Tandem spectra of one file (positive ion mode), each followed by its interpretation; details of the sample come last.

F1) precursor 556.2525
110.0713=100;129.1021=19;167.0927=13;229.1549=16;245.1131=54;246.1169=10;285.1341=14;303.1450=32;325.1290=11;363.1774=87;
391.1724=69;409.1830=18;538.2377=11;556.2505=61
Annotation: Ion formula probably C26H34N7O7+. Confidence 0.90. Retention 143 s.
Peak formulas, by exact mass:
- 110.0713: C5H8N3+
- 129.1021: C6H13N2O+
- 167.0927: C7H11N4O+
- 229.1549: C11H21N2O3+
- 245.1131: C10H17N2O5+
- 363.1774: C16H23N6O4+
- 391.1724: C17H23N6O5+
- 409.1830: C17H25N6O6+
- 556.2505: C26H34N7O7+ (precursor)

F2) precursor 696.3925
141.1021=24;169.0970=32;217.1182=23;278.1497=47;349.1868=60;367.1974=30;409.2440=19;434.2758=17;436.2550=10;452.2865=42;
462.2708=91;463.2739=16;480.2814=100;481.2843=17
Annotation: Ion formula probably C32H54N7O10+. Another ion of the same compound would help confirm this. Confidence 0.61. Retention 145 s.
Peak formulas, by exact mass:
- 141.1021: C7H13N2O+
- 169.0970: C8H13N2O2+
- 217.1182: C9H17N2O4+
- 278.1497: C14H20N3O3+

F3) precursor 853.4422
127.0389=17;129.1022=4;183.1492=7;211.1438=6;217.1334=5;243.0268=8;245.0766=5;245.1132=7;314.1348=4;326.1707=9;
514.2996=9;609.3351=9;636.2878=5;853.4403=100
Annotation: No annotation. Retention 154 s.

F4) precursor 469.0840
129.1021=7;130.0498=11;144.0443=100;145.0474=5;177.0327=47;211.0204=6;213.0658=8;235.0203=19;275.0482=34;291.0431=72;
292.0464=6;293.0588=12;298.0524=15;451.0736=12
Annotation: Ranked ion formulas (unconfirmed): C20H18N2NaO10+ (score 0.09, explains 97%). Precursor loses H2O to 451.0736. Small ions: 130.0498 C5H8NO3+. Retention 164 s.

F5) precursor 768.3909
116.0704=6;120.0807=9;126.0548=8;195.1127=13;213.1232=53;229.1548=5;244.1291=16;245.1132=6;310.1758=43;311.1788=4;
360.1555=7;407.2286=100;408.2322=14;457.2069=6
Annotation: C38H54N7O10+; most likely C38H53N7O10 as [M+H]+. No structure assigned. Confidence 0.74. Retention 183 s.
Peak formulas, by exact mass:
- 116.0704: C5H10NO2+
- 120.0807: C8H10N+
- 126.0548: C6H8NO2+
- 195.1127: C10H15N2O2+
- 213.1232: C10H17N2O3+
- 229.1548: C11H21N2O3+
- 244.1291: C10H18N3O4+
- 245.1132: C10H17N2O5+

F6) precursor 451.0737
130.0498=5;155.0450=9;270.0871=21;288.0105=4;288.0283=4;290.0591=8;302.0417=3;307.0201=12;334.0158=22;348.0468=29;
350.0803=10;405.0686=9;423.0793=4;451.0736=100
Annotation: Ranked ion formulas (unconfirmed): C18H19N4O6S2+ (score 0.21, explains 100%). Precursor loses CO to 423.0793, CH2O2 to 405.0686. Small ions: 155.0450 C6H7N2O3+, 130.0498 C5H8NO3+. Retention 218 s.

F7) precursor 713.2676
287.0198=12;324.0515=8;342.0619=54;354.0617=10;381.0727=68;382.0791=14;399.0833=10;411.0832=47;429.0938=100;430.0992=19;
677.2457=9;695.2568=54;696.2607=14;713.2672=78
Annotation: Ranked ion formulas (unconfirmed): C34H41N4O13+ (score 0.11, explains 100%). Precursor loses H2O to 695.2568. Retention 231 s.

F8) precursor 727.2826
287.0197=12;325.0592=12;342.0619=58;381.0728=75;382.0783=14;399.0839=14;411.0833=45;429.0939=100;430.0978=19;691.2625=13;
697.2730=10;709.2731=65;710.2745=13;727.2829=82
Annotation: Ranked ion formulas (unconfirmed): C38H44N2NaO11+ (score 0.33, explains 96%). Precursor loses H2O to 709.2731, 2 H2O to 691.2625. Retention 264 s.

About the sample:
Sample origin: Streptomyces sp.
Instrument: Q Exactive
Preparation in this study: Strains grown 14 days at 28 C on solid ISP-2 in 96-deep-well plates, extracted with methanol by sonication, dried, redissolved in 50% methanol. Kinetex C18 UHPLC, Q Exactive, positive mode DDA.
Material: culture extract
Method: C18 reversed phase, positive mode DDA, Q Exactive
Medium: ISP-2 agar
Time: 14 days
Extract: methanol
Title: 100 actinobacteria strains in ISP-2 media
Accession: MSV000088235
